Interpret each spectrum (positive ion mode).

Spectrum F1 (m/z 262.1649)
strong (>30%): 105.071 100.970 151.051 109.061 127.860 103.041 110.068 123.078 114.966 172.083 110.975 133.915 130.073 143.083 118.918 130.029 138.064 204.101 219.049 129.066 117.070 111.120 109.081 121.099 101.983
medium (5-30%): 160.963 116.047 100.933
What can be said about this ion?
Ion formula probably C12H24NO5+. Another ion of the same compound would help confirm this. Much of the strong signal is not assigned to this ion. It comes off at 12.7 min.

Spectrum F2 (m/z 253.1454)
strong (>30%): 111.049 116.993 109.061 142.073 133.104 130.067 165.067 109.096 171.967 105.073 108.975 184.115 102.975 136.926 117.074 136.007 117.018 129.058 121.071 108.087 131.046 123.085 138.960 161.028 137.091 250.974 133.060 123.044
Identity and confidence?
Low-mass fragments fit 123.044 C7H7O2+. It comes off at 12.8 min.

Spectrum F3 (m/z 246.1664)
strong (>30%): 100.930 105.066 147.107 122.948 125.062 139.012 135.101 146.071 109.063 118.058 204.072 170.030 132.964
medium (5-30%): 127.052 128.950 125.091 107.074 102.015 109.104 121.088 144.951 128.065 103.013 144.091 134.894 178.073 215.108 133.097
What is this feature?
Unknown. It comes off at 12.6 min.

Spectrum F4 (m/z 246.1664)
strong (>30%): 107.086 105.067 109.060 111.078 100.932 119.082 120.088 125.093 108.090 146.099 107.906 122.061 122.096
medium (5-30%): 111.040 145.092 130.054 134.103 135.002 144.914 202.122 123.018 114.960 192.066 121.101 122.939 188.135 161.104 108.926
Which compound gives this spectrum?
No annotation. It comes off at 13.0 min.

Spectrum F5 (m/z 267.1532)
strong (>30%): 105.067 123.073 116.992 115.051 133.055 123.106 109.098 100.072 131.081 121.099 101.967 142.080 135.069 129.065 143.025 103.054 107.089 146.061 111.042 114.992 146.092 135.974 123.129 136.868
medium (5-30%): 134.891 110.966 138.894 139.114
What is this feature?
Low-mass fragments fit 146.092 C5H12N3O2+, 131.081 C5H11N2O2+. It comes off at 13.0 min.

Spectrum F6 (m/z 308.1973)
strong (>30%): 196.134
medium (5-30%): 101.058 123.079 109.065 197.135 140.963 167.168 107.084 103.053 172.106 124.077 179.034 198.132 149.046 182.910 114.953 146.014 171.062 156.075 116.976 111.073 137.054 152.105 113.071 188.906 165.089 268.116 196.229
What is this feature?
Likely formula C16H25N3O3 ([M+H]+, ion C16H26N3O3+). It comes off at 13.0 min.

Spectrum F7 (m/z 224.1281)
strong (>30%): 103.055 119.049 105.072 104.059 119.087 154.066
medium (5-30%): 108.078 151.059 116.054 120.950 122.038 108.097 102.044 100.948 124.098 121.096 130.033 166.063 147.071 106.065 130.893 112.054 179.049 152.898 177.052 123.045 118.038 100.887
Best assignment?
Ion formula probably C12H18NO3+. Much of the strong signal is not assigned to this ion. It comes off at 13.1 min.

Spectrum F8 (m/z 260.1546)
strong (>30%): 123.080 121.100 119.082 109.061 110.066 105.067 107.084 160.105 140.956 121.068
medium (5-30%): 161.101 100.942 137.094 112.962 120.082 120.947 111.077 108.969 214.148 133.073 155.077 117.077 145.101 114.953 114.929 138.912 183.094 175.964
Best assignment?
Neutral losses: CH2O2 to 214.148. It comes off at 12.7 min.

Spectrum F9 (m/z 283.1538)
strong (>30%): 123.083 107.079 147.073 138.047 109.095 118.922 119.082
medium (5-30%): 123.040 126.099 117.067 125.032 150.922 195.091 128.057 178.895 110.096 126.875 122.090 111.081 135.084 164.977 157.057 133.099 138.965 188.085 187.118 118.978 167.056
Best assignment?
Ion formula probably C15H23O5+. Much of the strong signal is not assigned to this ion. It comes off at 12.8 min.

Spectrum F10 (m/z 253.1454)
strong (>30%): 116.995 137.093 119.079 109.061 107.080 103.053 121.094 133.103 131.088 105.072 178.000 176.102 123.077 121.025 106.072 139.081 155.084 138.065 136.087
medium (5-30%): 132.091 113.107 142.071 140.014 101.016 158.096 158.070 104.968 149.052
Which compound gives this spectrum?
Low-mass fragments fit 158.096 C11H12N+, 113.107 C6H13N2+. It comes off at 13.2 min.

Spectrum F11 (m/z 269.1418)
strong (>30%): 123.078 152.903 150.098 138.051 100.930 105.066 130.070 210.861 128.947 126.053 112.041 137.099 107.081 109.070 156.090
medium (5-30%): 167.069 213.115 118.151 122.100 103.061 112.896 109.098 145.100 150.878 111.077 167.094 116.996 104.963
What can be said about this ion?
Neutral losses: C5H8O4 to 137.099. It comes off at 12.7 min.

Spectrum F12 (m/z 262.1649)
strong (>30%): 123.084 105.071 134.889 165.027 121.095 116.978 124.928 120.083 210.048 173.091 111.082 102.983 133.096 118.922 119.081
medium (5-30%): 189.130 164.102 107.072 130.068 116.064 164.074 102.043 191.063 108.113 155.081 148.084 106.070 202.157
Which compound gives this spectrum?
Ion formula probably C12H24NO5+. Another ion of the same compound would help confirm this. Much of the strong signal is not assigned to this ion. It comes off at 13.0 min.

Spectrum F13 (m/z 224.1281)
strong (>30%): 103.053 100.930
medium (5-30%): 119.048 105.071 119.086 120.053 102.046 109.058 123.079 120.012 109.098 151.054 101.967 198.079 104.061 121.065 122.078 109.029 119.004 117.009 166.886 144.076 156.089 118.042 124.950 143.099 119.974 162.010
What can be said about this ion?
Ion formula probably C12H18NO3+. It comes off at 12.6 min.

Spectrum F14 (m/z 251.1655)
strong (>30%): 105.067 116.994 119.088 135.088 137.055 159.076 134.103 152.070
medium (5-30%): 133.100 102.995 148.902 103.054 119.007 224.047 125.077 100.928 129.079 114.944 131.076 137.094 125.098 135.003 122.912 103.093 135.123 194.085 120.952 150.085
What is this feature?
Low-mass fragments fit 103.054 C8H7+. It comes off at 13.0 min.

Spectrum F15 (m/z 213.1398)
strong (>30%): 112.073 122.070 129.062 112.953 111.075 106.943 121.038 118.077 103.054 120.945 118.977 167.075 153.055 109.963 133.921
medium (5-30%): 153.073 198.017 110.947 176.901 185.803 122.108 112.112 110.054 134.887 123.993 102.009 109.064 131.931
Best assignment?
Low-mass fragments fit 103.054 C8H7+. It comes off at 13.1 min.

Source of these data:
Mass spectrometer: 6530 QTOF/MS
Run details: run type: blank
Data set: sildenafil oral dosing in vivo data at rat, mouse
Tags: sildenafil, in vivo, oral dosing, rat, mouse
